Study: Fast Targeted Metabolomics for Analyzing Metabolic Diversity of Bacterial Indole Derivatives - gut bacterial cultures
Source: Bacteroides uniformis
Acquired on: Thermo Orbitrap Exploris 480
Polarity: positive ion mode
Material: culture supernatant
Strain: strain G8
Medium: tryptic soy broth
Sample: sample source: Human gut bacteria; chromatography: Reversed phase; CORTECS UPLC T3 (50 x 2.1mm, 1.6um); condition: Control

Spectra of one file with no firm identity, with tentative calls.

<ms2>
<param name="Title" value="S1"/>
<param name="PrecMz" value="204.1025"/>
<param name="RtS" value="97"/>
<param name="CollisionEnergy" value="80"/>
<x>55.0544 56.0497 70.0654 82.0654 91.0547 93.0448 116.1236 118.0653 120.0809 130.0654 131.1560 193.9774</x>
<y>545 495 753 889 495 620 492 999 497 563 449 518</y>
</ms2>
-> Best ion formula, uncertain: C12H14NO2+. A better scan would help confirm this.

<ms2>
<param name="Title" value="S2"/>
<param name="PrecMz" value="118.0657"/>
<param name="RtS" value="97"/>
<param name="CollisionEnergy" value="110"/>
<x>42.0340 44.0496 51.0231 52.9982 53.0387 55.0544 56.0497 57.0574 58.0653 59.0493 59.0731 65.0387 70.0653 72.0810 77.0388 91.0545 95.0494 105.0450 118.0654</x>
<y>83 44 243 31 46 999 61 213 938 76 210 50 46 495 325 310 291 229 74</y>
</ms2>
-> Losses from the precursor: HCN to 91.0545. The ion is C8H8N+.

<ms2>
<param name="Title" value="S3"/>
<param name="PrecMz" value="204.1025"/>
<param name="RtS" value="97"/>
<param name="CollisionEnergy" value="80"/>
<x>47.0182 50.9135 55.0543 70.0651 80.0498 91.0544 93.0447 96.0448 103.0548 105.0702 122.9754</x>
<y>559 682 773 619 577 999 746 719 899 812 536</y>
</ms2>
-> Best ion formula, uncertain: C12H14NO2+. A better scan would help confirm this.

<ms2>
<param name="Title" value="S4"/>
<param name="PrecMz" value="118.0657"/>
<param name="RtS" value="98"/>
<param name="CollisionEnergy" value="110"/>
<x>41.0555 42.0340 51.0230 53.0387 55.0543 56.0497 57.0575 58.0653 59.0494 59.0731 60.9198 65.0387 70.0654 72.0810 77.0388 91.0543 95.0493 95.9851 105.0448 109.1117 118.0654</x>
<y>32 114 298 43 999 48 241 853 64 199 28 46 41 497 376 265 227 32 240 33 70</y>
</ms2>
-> Losses from the precursor: HCN to 91.0543. The ion is C8H8N+.

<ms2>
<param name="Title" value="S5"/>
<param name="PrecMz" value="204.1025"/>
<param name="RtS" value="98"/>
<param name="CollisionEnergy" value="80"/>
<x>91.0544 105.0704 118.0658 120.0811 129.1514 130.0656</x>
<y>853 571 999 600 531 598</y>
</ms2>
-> Best ion formula, uncertain: C12H14NO2+.

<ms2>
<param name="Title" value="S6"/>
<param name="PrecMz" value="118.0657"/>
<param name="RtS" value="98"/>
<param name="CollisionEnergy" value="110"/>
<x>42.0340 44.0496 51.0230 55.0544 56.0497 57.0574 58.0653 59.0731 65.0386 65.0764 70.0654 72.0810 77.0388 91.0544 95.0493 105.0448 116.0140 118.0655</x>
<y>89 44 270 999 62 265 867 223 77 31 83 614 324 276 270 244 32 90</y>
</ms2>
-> Losses from the precursor: HCN to 91.0544. The ion is C8H8N+.

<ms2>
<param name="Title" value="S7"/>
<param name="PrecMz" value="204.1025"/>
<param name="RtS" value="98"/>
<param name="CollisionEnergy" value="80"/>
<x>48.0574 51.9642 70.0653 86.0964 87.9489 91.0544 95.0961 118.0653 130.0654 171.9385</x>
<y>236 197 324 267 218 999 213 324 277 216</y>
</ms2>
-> Best ion formula, uncertain: C12H14NO2+. A better scan would help confirm this.

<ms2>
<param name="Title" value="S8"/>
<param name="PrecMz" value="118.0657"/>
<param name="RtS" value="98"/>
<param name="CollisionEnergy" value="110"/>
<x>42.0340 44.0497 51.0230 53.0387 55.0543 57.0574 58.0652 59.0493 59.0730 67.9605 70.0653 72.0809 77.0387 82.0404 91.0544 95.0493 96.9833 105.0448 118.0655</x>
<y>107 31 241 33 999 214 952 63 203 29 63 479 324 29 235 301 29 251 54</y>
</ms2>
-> Losses from the precursor: HCN to 91.0544. The ion is C8H8N+.
